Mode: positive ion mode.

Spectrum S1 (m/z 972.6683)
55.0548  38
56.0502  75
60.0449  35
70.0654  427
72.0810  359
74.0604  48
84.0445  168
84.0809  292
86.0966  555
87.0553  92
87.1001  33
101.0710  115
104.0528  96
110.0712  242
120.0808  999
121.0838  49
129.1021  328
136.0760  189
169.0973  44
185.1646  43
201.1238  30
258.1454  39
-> Low-mass fragments fit 136.0760 C8H10NO+, 120.0808 C8H10N+, 110.0712 C5H8N3+, 101.0710 C4H9N2O+, 87.0553 C3H7N2O+, 86.0966 C5H12N+, 84.0809 C5H10N+, 84.0445 C4H6NO+, 72.0810 C4H10N+, 70.0654 C4H8N+, 56.0502 C3H6N+. No formula scored well. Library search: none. It comes off at 4.8 min.

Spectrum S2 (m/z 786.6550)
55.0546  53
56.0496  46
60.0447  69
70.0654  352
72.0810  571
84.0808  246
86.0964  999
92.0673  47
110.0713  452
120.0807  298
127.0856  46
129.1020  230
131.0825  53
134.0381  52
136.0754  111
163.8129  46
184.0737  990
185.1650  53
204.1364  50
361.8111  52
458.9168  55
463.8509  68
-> Low-mass fragments fit 120.0807 C8H10N+, 110.0713 C5H8N3+, 86.0964 C5H12N+, 84.0808 C5H10N+, 72.0810 C4H10N+, 70.0654 C4H8N+, 60.0447 C2H6NO+, 55.0546 C4H7+. No formula scored well. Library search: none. It comes off at 5.0 min.

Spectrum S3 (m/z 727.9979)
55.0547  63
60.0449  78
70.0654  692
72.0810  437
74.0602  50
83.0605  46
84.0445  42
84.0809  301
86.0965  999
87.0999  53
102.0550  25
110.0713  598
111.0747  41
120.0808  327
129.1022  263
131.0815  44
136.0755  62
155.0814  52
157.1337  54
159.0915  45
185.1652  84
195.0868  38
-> Low-mass fragments fit 157.1337 C8H17N2O+, 155.0814 C7H11N2O2+, 129.1022 C6H13N2O+, 120.0808 C8H10N+, 110.0713 C5H8N3+, 86.0965 C5H12N+, 84.0809 C5H10N+, 72.0810 C4H10N+, 70.0654 C4H8N+, 60.0449 C2H6NO+, 55.0547 C4H7+. No formula scored well. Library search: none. It comes off at 4.5 min.

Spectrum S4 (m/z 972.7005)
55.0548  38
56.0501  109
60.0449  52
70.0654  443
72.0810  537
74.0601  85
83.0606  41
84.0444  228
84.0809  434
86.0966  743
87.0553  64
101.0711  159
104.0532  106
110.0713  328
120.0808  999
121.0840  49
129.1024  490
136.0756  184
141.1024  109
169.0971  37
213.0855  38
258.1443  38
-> Low-mass fragments fit 141.1024 C7H13N2O+, 136.0756 C8H10NO+, 129.1024 C6H13N2O+, 120.0808 C8H10N+, 110.0713 C5H8N3+, 101.0711 C4H9N2O+, 87.0553 C3H7N2O+, 86.0966 C5H12N+, 84.0809 C5H10N+, 84.0444 C4H6NO+, 74.0601 C3H8NO+, 72.0810 C4H10N+, 70.0654 C4H8N+, 60.0449 C2H6NO+, 56.0501 C3H6N+. No formula scored well. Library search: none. It comes off at 4.8 min.

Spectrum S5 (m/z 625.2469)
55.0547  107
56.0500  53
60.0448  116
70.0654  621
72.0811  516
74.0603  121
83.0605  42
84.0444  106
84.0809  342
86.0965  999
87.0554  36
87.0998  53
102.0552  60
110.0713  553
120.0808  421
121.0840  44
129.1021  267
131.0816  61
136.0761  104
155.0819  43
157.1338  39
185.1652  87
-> Low-mass fragments fit 136.0761 C8H10NO+, 131.0816 C5H11N2O2+, 120.0808 C8H10N+, 110.0713 C5H8N3+, 102.0552 C4H8NO2+, 86.0965 C5H12N+, 84.0809 C5H10N+, 84.0444 C4H6NO+, 74.0603 C3H8NO+, 72.0811 C4H10N+, 70.0654 C4H8N+, 60.0448 C2H6NO+, 56.0500 C3H6N+, 55.0547 C4H7+. No formula scored well. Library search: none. It comes off at 4.4 min.

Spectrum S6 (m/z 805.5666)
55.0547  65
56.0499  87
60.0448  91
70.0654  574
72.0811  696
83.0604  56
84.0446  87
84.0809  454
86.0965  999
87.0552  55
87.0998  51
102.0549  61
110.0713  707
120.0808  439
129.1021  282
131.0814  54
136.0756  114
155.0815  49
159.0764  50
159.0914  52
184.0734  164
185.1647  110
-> Low-mass fragments fit 159.0914 C10H11N2+, 131.0814 C5H11N2O2+, 120.0808 C8H10N+, 110.0713 C5H8N3+, 102.0549 C4H8NO2+, 87.0552 C3H7N2O+, 86.0965 C5H12N+, 84.0809 C5H10N+, 84.0446 C4H6NO+, 83.0604 C4H7N2+, 72.0811 C4H10N+, 70.0654 C4H8N+, 60.0448 C2H6NO+, 56.0499 C3H6N+, 55.0547 C4H7+. No formula scored well. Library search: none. It comes off at 4.6 min.

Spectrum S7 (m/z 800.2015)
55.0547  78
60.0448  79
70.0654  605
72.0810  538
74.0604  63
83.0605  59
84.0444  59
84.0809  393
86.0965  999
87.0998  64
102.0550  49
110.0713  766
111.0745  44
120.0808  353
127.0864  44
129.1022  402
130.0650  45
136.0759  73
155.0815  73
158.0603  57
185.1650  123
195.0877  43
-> Low-mass fragments fit 155.0815 C7H11N2O2+, 136.0759 C8H10NO+, 129.1022 C6H13N2O+, 120.0808 C8H10N+, 110.0713 C5H8N3+, 86.0965 C5H12N+, 84.0809 C5H10N+, 84.0444 C4H6NO+, 83.0605 C4H7N2+, 74.0604 C3H8NO+, 72.0810 C4H10N+, 70.0654 C4H8N+, 60.0448 C2H6NO+, 55.0547 C4H7+. No formula scored well. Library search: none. It comes off at 4.6 min.

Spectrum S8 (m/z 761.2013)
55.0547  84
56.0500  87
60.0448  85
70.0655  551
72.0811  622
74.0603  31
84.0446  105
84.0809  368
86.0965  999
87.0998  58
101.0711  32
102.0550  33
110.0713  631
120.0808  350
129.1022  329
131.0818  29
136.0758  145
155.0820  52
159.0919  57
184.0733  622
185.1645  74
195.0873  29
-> Low-mass fragments fit 159.0919 C10H11N2+, 136.0758 C8H10NO+, 129.1022 C6H13N2O+, 120.0808 C8H10N+, 110.0713 C5H8N3+, 86.0965 C5H12N+, 84.0809 C5H10N+, 84.0446 C4H6NO+, 72.0811 C4H10N+, 70.0655 C4H8N+, 60.0448 C2H6NO+, 56.0500 C3H6N+, 55.0547 C4H7+. No formula scored well. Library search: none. It comes off at 4.7 min.

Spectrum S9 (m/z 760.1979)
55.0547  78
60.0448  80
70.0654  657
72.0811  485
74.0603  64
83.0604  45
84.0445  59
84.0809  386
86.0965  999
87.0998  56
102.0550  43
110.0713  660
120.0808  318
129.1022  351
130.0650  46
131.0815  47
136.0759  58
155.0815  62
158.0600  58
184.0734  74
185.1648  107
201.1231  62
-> Low-mass fragments fit 155.0815 C7H11N2O2+, 136.0759 C8H10NO+, 129.1022 C6H13N2O+, 120.0808 C8H10N+, 110.0713 C5H8N3+, 86.0965 C5H12N+, 84.0809 C5H10N+, 84.0445 C4H6NO+, 74.0603 C3H8NO+, 72.0811 C4H10N+, 70.0654 C4H8N+, 60.0448 C2H6NO+, 55.0547 C4H7+. No formula scored well. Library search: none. It comes off at 4.5 min.

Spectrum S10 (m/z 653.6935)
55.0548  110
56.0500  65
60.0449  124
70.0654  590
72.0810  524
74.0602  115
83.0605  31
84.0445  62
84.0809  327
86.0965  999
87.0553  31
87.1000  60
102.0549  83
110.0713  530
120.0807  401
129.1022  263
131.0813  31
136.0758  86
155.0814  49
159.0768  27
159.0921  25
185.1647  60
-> Low-mass fragments fit 136.0758 C8H10NO+, 129.1022 C6H13N2O+, 120.0807 C8H10N+, 110.0713 C5H8N3+, 102.0549 C4H8NO2+, 86.0965 C5H12N+, 84.0809 C5H10N+, 84.0445 C4H6NO+, 74.0602 C3H8NO+, 72.0810 C4H10N+, 70.0654 C4H8N+, 60.0449 C2H6NO+, 56.0500 C3H6N+, 55.0548 C4H7+. No formula scored well. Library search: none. It comes off at 4.5 min.

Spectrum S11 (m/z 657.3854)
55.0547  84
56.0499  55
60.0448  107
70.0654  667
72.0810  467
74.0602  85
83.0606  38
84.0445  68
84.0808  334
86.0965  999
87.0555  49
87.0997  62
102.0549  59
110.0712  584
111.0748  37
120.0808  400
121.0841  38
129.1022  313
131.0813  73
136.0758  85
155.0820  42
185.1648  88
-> Low-mass fragments fit 136.0758 C8H10NO+, 131.0813 C5H11N2O2+, 129.1022 C6H13N2O+, 120.0808 C8H10N+, 110.0712 C5H8N3+, 102.0549 C4H8NO2+, 86.0965 C5H12N+, 84.0808 C5H10N+, 84.0445 C4H6NO+, 74.0602 C3H8NO+, 72.0810 C4H10N+, 70.0654 C4H8N+, 60.0448 C2H6NO+, 56.0499 C3H6N+, 55.0547 C4H7+. No formula scored well. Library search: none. It comes off at 4.4 min.

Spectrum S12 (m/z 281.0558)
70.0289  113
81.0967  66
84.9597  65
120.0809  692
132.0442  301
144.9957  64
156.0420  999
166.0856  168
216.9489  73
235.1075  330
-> Low-mass fragments fit 70.0289 C3H4NO+. No formula scored well. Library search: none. It comes off at 1.2 min.

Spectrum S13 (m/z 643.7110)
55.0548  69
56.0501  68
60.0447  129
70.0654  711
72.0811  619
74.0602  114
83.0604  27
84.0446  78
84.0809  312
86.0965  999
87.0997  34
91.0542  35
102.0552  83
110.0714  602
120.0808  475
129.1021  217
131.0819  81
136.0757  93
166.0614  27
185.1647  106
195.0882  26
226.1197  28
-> Low-mass fragments fit 136.0757 C8H10NO+, 120.0808 C8H10N+, 102.0552 C4H8NO2+, 86.0965 C5H12N+, 84.0809 C5H10N+, 84.0446 C4H6NO+, 74.0602 C3H8NO+, 72.0811 C4H10N+, 70.0654 C4H8N+, 60.0447 C2H6NO+, 56.0501 C3H6N+, 55.0548 C4H7+. No formula scored well. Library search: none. It comes off at 4.4 min.

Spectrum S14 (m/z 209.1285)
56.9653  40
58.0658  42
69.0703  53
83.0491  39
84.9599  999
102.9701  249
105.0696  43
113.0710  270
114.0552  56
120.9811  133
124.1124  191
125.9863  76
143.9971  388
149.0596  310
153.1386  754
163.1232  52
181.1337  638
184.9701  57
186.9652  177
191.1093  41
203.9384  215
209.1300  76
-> Ion formula probably C11H17N2O2+. Confidence 0.76. It comes off at 2.3 min.
Annotated peaks: 58.0658 C3H8N+ | 69.0703 C5H9+ | 105.0696 C8H9+ | 113.0710 C5H9N2O+ (C6H8O lost) | 114.0552 C5H8NO2+ (C6H9N lost) | 124.1124 C8H14N+ (C3H3NO2 lost) | 149.0596 C9H9O2+ (C2H8N2 lost) | 153.1386 C9H17N2+ (C2O2 lost) | 163.1232 C10H15N2+ (CH2O2 lost) | 181.1337 C10H17N2O+ (CO lost) | 209.1300 C11H17N2O2+ precursor

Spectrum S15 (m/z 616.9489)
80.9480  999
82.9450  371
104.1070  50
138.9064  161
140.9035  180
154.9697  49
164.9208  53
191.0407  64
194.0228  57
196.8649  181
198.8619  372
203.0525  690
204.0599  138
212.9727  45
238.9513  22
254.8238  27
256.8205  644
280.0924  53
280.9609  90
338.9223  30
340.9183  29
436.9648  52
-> Reads as inorganic or metal-containing ion. Confidence 0.80. It comes off at 0.3 min.

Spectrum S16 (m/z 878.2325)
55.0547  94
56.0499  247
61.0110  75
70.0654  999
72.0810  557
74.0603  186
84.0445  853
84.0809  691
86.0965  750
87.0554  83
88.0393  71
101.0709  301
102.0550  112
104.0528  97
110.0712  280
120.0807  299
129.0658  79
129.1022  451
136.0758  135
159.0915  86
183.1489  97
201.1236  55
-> Low-mass fragments fit 159.0915 C10H11N2+, 136.0758 C8H10NO+, 129.1022 C6H13N2O+, 129.0658 C5H9N2O2+, 120.0807 C8H10N+, 110.0712 C5H8N3+, 102.0550 C4H8NO2+, 101.0709 C4H9N2O+, 88.0393 C3H6NO2+, 87.0554 C3H7N2O+, 86.0965 C5H12N+, 84.0809 C5H10N+, 84.0445 C4H6NO+, 74.0603 C3H8NO+, 72.0810 C4H10N+, 70.0654 C4H8N+, 56.0499 C3H6N+, 55.0547 C4H7+. No formula scored well. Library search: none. It comes off at 5.4 min.

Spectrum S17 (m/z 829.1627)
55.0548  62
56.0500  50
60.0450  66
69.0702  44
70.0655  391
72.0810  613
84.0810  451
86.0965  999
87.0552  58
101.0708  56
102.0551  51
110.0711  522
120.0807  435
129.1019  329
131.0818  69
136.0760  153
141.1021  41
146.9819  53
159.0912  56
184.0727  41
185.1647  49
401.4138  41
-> Low-mass fragments fit 159.0912 C10H11N2+, 136.0760 C8H10NO+, 131.0818 C5H11N2O2+, 120.0807 C8H10N+, 110.0711 C5H8N3+, 102.0551 C4H8NO2+, 101.0708 C4H9N2O+, 87.0552 C3H7N2O+, 86.0965 C5H12N+, 84.0810 C5H10N+, 72.0810 C4H10N+, 70.0655 C4H8N+, 60.0450 C2H6NO+, 55.0548 C4H7+. No formula scored well. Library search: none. It comes off at 4.9 min.

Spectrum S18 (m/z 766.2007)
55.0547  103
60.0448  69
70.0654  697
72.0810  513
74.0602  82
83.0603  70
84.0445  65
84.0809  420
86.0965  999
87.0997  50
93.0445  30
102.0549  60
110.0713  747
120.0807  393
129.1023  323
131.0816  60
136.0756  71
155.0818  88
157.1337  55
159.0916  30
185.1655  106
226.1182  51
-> Low-mass fragments fit 157.1337 C8H17N2O+, 155.0818 C7H11N2O2+, 136.0756 C8H10NO+, 131.0816 C5H11N2O2+, 129.1023 C6H13N2O+, 120.0807 C8H10N+, 110.0713 C5H8N3+, 102.0549 C4H8NO2+, 86.0965 C5H12N+, 84.0809 C5H10N+, 84.0445 C4H6NO+, 83.0603 C4H7N2+, 74.0602 C3H8NO+, 72.0810 C4H10N+, 70.0654 C4H8N+, 60.0448 C2H6NO+, 55.0547 C4H7+. No formula scored well. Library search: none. It comes off at 4.6 min.

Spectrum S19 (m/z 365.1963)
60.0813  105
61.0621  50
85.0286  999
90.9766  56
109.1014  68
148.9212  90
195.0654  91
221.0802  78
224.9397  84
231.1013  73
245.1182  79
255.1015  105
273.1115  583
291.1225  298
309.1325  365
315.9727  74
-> Ion formula probably C20H29O6+. Confidence 0.76. It comes off at 5.1 min.
Annotated peaks: 85.0286 C4H5O2+ | 109.1014 C8H13+ | 195.0654 C10H11O4+ | 221.0802 C12H13O4+ | 231.1013 C14H15O3+ | 245.1182 C15H17O3+ | 291.1225 C16H19O5+ (C4H10O lost) | 309.1325 C16H21O6+ (C4H8 lost)

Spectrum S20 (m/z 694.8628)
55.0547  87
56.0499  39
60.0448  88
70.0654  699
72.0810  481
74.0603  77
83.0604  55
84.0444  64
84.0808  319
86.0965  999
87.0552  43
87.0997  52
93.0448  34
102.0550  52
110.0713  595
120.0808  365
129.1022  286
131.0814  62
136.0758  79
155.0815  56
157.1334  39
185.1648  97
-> Low-mass fragments fit 155.0815 C7H11N2O2+, 136.0758 C8H10NO+, 131.0814 C5H11N2O2+, 129.1022 C6H13N2O+, 120.0808 C8H10N+, 110.0713 C5H8N3+, 102.0550 C4H8NO2+, 86.0965 C5H12N+, 84.0808 C5H10N+, 84.0444 C4H6NO+, 83.0604 C4H7N2+, 74.0603 C3H8NO+, 72.0810 C4H10N+, 70.0654 C4H8N+, 60.0448 C2H6NO+, 55.0547 C4H7+. No formula scored well. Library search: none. It comes off at 4.4 min.

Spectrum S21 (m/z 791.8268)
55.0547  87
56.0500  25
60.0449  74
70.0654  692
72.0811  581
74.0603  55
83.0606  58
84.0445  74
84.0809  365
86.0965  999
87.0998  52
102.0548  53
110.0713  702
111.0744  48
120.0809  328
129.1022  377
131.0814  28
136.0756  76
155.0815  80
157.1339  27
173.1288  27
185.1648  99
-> Low-mass fragments fit 155.0815 C7H11N2O2+, 136.0756 C8H10NO+, 129.1022 C6H13N2O+, 120.0809 C8H10N+, 110.0713 C5H8N3+, 102.0548 C4H8NO2+, 86.0965 C5H12N+, 84.0809 C5H10N+, 84.0445 C4H6NO+, 83.0606 C4H7N2+, 74.0603 C3H8NO+, 72.0811 C4H10N+, 70.0654 C4H8N+, 60.0449 C2H6NO+, 55.0547 C4H7+. No formula scored well. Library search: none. It comes off at 4.6 min.

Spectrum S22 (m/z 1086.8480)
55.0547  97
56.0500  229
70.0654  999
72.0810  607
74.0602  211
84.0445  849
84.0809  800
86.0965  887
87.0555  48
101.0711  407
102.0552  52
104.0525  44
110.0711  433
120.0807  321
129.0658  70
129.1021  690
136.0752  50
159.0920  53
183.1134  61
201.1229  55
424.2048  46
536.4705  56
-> Low-mass fragments fit 159.0920 C10H11N2+, 129.1021 C6H13N2O+, 129.0658 C5H9N2O2+, 120.0807 C8H10N+, 110.0711 C5H8N3+, 102.0552 C4H8NO2+, 101.0711 C4H9N2O+, 86.0965 C5H12N+, 84.0809 C5H10N+, 84.0445 C4H6NO+, 74.0602 C3H8NO+, 72.0810 C4H10N+, 70.0654 C4H8N+, 56.0500 C3H6N+, 55.0547 C4H7+. No formula scored well. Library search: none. It comes off at 5.3 min.
